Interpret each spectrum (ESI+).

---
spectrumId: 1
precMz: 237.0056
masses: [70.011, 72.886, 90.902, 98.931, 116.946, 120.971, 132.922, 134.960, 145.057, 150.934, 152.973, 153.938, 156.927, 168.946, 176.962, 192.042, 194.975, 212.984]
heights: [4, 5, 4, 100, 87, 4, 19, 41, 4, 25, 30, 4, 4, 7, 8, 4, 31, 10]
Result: Likely inorganic or metal-containing ion. Eluted at 0.9 min.

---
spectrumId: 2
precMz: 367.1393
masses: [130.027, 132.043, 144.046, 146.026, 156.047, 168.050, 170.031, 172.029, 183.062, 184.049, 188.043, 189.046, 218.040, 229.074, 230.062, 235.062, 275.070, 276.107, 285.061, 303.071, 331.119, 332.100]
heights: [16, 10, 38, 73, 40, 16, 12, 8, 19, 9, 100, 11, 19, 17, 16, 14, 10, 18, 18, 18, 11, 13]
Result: Neutral losses: H2O + NH3 to 332.100, 2 H2O to 331.119. Formula: undetermined. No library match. Eluted at 0.9 min.

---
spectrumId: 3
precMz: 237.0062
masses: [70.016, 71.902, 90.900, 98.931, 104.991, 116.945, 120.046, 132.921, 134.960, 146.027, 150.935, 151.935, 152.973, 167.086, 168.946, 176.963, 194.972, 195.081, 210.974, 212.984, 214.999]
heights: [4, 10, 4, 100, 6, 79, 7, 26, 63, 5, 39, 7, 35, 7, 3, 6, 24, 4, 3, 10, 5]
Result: Likely inorganic or metal-containing ion. Eluted at 1.0 min.

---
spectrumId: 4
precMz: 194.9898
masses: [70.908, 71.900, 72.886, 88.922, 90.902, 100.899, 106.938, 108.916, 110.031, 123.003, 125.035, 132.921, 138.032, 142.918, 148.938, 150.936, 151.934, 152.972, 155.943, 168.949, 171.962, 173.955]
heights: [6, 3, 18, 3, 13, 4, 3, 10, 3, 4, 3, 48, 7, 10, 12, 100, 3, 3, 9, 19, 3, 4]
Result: Likely inorganic or metal-containing ion. Eluted at 1.0 min.

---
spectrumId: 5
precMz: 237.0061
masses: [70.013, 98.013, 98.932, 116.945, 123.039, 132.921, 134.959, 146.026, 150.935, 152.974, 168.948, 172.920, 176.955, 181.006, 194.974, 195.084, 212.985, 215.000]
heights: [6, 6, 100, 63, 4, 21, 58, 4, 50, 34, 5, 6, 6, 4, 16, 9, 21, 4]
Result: Likely inorganic or metal-containing ion. Eluted at 1.0 min.

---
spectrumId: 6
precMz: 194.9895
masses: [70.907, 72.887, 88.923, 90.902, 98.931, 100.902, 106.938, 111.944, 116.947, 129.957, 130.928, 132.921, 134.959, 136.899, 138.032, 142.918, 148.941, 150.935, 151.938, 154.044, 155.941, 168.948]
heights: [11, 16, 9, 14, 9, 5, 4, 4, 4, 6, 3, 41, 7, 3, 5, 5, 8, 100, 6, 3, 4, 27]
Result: Likely inorganic or metal-containing ion. Eluted at 1.0 min.

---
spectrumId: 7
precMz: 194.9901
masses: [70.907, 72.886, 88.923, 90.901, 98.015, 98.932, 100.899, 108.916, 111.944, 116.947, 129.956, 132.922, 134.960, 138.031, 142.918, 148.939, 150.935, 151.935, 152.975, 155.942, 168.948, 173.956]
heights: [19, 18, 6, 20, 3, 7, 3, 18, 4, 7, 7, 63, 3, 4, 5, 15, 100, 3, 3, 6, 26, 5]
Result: Likely inorganic or metal-containing ion. Eluted at 1.1 min.

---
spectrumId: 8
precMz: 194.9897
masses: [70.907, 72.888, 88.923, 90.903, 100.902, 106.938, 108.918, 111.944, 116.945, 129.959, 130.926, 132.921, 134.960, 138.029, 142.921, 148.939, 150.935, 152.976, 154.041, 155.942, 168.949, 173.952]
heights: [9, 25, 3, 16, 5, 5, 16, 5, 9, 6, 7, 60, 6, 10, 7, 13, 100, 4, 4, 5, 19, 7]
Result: Likely inorganic or metal-containing ion. Eluted at 1.1 min.

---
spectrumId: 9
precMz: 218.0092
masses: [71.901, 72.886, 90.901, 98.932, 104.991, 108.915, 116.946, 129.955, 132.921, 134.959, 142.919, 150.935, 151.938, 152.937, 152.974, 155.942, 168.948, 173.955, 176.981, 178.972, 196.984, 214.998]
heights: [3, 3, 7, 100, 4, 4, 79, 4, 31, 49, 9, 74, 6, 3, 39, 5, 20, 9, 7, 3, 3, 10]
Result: Likely inorganic or metal-containing ion. Eluted at 1.2 min.

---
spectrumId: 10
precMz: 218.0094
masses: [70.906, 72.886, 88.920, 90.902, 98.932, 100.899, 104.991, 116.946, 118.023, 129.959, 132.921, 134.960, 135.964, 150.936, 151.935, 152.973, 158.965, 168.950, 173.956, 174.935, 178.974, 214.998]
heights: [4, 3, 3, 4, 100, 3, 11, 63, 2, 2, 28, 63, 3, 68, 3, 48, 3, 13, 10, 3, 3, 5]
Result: Likely inorganic or metal-containing ion. Eluted at 1.2 min.

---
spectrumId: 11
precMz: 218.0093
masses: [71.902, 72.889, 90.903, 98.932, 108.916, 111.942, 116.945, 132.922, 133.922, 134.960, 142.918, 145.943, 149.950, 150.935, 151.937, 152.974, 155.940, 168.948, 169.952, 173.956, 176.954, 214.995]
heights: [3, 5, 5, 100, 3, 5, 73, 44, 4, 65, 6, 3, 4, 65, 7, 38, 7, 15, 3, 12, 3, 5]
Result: Likely inorganic or metal-containing ion. Eluted at 1.2 min.

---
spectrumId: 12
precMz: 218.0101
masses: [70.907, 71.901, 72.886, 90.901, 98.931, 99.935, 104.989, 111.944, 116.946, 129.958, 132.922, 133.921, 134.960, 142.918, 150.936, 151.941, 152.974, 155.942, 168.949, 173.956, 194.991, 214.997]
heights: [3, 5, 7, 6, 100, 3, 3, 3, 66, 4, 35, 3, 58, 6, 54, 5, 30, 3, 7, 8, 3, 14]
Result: Likely inorganic or metal-containing ion. Eluted at 1.3 min.

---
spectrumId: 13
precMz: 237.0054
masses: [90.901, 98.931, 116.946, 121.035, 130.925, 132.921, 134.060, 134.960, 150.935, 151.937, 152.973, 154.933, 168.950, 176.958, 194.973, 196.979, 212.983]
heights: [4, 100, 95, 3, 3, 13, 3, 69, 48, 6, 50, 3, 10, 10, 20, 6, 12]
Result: Likely inorganic or metal-containing ion. Eluted at 1.5 min.

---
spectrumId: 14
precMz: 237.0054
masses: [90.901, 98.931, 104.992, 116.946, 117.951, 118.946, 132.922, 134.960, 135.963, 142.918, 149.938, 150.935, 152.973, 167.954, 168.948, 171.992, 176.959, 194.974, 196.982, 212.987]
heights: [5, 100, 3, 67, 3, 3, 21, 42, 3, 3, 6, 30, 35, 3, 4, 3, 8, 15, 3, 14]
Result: Likely inorganic or metal-containing ion. Eluted at 1.5 min.

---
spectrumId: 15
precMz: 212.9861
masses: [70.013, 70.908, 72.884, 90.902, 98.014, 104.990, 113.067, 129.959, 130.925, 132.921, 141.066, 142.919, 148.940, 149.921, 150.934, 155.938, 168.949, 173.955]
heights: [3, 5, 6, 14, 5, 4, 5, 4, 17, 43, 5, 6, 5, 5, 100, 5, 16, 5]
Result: Likely inorganic or metal-containing ion. Eluted at 1.6 min.

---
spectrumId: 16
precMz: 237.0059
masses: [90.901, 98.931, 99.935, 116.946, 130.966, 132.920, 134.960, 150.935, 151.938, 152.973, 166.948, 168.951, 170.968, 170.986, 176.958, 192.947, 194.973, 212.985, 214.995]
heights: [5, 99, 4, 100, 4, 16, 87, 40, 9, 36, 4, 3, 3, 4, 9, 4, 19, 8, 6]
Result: Likely inorganic or metal-containing ion. Eluted at 1.6 min.

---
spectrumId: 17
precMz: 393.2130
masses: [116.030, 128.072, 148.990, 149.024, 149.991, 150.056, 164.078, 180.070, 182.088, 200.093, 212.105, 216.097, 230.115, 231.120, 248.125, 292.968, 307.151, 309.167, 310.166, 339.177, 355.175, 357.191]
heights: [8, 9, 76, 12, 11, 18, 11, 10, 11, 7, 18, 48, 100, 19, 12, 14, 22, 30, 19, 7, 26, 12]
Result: Neutral losses: 2 H2O to 357.191. Formula: undetermined. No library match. Eluted at 1.6 min.

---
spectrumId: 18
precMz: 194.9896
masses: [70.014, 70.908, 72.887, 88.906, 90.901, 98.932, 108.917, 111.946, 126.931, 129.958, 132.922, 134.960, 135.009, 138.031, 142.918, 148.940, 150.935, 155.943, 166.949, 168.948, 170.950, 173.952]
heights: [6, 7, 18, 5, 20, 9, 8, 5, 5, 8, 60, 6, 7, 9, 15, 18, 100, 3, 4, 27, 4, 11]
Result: Likely inorganic or metal-containing ion. Eluted at 1.6 min.

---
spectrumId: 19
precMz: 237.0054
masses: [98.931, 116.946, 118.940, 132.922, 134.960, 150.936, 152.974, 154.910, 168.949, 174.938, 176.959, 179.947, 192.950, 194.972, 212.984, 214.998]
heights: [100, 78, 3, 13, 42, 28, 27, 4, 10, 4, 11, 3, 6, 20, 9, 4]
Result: Likely inorganic or metal-containing ion. Eluted at 1.6 min.

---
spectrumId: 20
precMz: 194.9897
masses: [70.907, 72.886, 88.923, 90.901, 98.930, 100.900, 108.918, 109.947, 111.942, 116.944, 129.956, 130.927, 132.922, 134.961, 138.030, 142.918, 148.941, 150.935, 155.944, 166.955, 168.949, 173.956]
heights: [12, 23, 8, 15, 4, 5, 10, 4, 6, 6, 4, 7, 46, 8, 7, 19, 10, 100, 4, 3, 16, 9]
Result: Likely inorganic or metal-containing ion. Eluted at 1.6 min.

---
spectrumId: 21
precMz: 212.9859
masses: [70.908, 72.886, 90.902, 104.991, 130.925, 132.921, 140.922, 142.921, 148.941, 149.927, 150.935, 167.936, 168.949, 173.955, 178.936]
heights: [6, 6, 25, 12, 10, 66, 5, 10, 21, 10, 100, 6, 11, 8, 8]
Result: Likely inorganic or metal-containing ion. Eluted at 1.7 min.

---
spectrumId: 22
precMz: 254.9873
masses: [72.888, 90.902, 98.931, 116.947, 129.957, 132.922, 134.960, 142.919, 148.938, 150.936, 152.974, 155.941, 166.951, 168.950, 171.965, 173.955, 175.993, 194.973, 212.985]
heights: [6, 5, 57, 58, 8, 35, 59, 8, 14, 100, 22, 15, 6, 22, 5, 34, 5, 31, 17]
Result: Likely inorganic or metal-containing ion. Eluted at 1.7 min.

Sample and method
Source: Xenorhabdus hominickii
Mass spectrometer: impact HD
Study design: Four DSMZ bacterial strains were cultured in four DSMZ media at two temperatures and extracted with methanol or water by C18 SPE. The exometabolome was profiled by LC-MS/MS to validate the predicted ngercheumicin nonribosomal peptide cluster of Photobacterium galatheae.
This injection: medium: DSMZ medium 830; extract: water; strain: DSM 17903; setting: growth temperature 28 C
Study: Untargeted LC-MS/MS bacterial exometabolome
